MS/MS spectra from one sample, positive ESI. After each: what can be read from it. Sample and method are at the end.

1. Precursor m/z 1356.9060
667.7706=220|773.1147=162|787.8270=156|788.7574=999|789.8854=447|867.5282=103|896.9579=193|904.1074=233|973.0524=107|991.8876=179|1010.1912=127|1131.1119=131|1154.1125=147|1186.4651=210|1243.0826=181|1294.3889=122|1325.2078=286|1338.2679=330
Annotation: Best ion formula, uncertain: C68H130N3O23+. This ion alone may not settle the call. Some main peaks are unassigned, so the spectrum may be mixed. RT = 61.4 min

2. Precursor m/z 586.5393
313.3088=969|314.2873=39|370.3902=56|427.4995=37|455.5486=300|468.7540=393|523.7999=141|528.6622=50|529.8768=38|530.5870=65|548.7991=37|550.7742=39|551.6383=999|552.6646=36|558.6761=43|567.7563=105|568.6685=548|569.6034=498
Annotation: Best ion formula, uncertain: C35H72NO5+. Some main peaks are unassigned, so the spectrum may be mixed. RT = 61.6 min

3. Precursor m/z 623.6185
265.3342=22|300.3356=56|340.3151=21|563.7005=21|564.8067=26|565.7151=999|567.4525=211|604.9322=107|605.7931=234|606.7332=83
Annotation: Likely inorganic or metal-containing ion. A better scan would help confirm this. (p = 0.78). RT = 61.0 min

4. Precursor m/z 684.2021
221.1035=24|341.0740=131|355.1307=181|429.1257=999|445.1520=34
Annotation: Likely siloxane background ion. A better scan would help confirm this. (p = 0.93). RT = 61.5 min

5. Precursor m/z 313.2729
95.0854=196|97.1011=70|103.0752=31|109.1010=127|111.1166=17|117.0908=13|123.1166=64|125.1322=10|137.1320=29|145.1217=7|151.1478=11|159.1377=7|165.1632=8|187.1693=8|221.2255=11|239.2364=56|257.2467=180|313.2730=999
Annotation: Likely the lipid MG 16:0 (C19H38O4, [M+H-H2O]+). (p = 0.74). RT = 61.7 min.
Peak formulas, by exact mass: 313.2730: C19H37O3+ (precursor); 257.2467: C16H33O2+ loss of C3H4O; 239.2364: C16H31O+ loss of C3H6O2; 221.2255: C16H29+ loss of C3H8O3; 187.1693: C11H23O2+ loss of C8H14O; 151.1478: C11H19+ loss of C8H18O3; 137.1320: C10H17+ loss of C9H20O3; 125.1322: C9H17+ loss of C10H20O3; 123.1166: C9H15+ loss of C10H22O3; 117.0908: C6H13O2+ loss of C13H24O; 111.1166: C8H15+; 109.1010: C8H13+; 103.0752: C5H11O2+; 97.1011: C7H13+; 95.0854: C7H11+

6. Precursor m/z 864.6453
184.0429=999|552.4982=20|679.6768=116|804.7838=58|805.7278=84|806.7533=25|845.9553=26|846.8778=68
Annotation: Best ion formula, uncertain: C50H91NO8P+. (p = 0.51). RT = 61.3 min.
Peak formulas, by exact mass: 679.6768: C48H87O+ loss of C2H4NO7P

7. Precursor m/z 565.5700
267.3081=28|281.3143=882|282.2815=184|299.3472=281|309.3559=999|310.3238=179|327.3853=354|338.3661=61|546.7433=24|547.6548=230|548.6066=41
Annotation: Composition C36H73N2O2+; not identified further. A better scan would help confirm this. Some main peaks are unassigned, so the spectrum may be mixed. RT = 61.0 min

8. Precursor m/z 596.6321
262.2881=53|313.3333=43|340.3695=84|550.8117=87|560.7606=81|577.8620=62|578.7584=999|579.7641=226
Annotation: Best ion formula, uncertain: C39H82NO2+. A better scan would help confirm this. RT = 61.8 min

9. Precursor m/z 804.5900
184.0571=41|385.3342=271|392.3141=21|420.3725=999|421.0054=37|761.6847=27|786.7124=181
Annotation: Composition C47H83NO7P+; not identified further. Likely class: Glycerophospholipids. A better scan would help confirm this. (p = 0.98). RT = 61.7 min

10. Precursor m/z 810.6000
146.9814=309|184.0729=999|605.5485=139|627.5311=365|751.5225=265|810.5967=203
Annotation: Best ion formula, uncertain: C44H86NNaO8P+. A better scan would help confirm this. (p = 0.89). RT = 61.0 min.
Peak formulas, by exact mass: 810.5967: C44H86NNaO8P+ (precursor); 751.5225: C41H77NaO8P+ loss of C3H9N; 146.9814: C2H5NaO4P+

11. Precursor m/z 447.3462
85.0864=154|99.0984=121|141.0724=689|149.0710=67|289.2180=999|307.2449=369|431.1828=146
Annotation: Best ion formula, uncertain: C28H47O4+. RT = 61.5 min

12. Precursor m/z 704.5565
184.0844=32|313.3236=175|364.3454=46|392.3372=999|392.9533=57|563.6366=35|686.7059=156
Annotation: Composition C39H79NO7P+; not identified further. A better scan would help confirm this. RT = 61.2 min

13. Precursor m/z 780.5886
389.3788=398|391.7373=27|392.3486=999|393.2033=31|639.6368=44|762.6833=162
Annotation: Composition C45H83NO7P+; not identified further. Likely class: Glycerophospholipids. A better scan would help confirm this. (p = 0.98). RT = 61.6 min.
Peak formulas, by exact mass: 392.3486: C25H46NO2+; 389.3788: C27H49O+

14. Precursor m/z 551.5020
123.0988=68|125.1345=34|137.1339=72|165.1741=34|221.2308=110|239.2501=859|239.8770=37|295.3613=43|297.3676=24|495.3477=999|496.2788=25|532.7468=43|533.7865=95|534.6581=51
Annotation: Composition C35H67O4+; not identified further. A better scan would help confirm this. RT = 61.6 min

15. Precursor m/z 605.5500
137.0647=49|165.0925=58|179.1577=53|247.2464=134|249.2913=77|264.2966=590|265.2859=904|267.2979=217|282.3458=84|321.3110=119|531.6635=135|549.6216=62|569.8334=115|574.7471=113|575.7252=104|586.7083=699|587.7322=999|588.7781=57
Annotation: Best ion formula, uncertain: C39H73O4+. RT = 61.0 min

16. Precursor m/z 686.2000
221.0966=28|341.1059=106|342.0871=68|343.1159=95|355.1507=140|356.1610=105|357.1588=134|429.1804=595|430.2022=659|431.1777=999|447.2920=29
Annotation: Likely siloxane background ion. A better scan would help confirm this. (p = 0.93). RT = 61.5 min

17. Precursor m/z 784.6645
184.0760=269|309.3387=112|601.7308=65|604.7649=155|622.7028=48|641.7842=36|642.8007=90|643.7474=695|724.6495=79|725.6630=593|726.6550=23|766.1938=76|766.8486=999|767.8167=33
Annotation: Best ion formula, uncertain: C46H90NO8+. Some main peaks are unassigned, so the spectrum may be mixed. RT = 61.9 min

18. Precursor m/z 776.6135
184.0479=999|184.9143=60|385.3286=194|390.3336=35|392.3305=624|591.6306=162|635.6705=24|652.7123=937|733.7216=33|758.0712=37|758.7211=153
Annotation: Likely the lipid PC 35:0 (C43H86NO8P, [M+H]+). A better scan would help confirm this. (p = 0.73). RT = 61.8 min.
Peak formulas, by exact mass: 385.3286: C23H45O4+

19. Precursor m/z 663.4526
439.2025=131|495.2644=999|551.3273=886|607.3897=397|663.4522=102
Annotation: Likely Tris(2,4-di-tert-butylphenyl)phosphate, CC(C)(C)c1ccc(OP(=O)(Oc2ccc(C(C)(C)C)cc2C(C)(C)C)Oc2ccc(C(C)(C)C)cc2C(C)(C)C)c(C(C)(C)C)c1 or a close isomer (C42H63O4P, [M+H]+). Likely class: Organic phosphoric acids and derivatives. (p = 0.75). RT = 61.6 min.
Structure candidates for C42H63O4P [M+H]+, most likely first: Tris(2,4-di-tert-butylphenyl)phosphate, CC(C)(C)c1ccc(OP(=O)(Oc2ccc(C(C)(C)C)cc2C(C)(C)C)Oc2ccc(C(C)(C)C)cc2C(C)(C)C)c(C(C)(C)C)c1, p=40%; tris(3,5-ditert-butylphenyl) phosphate, CC(C)(C)c1cc(OP(=O)(Oc2cc(C(C)(C)C)cc(C(C)(C)C)c2)Oc2cc(C(C)(C)C)cc(C(C)(C)C)c2)cc(C(C)(C)C)c1, p=4%; none of these, p=56%
Peak formulas, by exact mass: 663.4522: C42H64O4P+ (precursor); 607.3897: C38H56O4P+ loss of C4H8; 551.3273: C34H48O4P+ loss of C8H16; 495.2644: C30H40O4P+ loss of C12H24; 439.2025: C26H32O4P+

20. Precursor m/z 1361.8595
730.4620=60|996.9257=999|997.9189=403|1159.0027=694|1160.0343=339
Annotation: [M+Na]+ of C68H126N2O23; a weak lead is CCCCCCCCCCCCCC=CC(O)C(COC1OC(CO)C(OC2OC(CO)C(OC3OC(CO)C(O)C(O)C3NC(C)=O)C(OC3OC(CO)C(O)C(O)C3O)C2O)C(O)C1O)NC(=O)CCCCCCCCCCCCCCCCCCCCCCC or something close to it. A better scan would help confirm this. (p = 0.51). RT = 61.5 min

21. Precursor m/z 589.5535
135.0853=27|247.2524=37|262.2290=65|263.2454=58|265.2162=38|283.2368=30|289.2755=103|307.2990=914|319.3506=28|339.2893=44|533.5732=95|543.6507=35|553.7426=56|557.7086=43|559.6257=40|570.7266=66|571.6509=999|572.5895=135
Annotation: Composition C39H73O3+; not identified further. A better scan would help confirm this. RT = 61.7 min

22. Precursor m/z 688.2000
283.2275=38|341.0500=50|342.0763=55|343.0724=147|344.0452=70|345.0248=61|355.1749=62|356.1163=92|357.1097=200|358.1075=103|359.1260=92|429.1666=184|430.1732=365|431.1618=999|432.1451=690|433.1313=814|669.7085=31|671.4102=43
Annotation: Candidate ion formulas, none certain: C36H34NO13+ (score 0.17, explains 91%). RT = 61.6 min

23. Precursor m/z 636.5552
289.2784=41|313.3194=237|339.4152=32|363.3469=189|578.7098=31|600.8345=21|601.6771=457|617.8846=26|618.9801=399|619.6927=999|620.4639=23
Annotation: Likely inorganic or metal-containing ion. A better scan would help confirm this. (p = 0.70). RT = 61.1 min

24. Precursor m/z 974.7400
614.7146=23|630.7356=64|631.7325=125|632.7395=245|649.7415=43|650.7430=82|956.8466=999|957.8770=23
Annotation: Best ion formula, uncertain: C54H102NO13+. The selected precursor is its M+2 isotope peak. RT = 60.9 min

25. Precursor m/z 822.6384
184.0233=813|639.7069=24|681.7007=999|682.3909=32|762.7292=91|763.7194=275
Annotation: Best ion formula, uncertain: C48H89NO7P+. A better scan would help confirm this. Some main peaks are unassigned, so the spectrum may be mixed. RT = 61.0 min

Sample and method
Species: Homo sapiens
Instrument: LTQ Orbitrap Velos
Preparation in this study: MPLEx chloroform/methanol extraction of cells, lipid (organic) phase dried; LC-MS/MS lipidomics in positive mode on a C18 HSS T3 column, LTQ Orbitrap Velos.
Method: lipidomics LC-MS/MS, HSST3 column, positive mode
Treatment: icMERS-CoV infection
Time: 48 h
Material: primary lung fibroblasts
Title: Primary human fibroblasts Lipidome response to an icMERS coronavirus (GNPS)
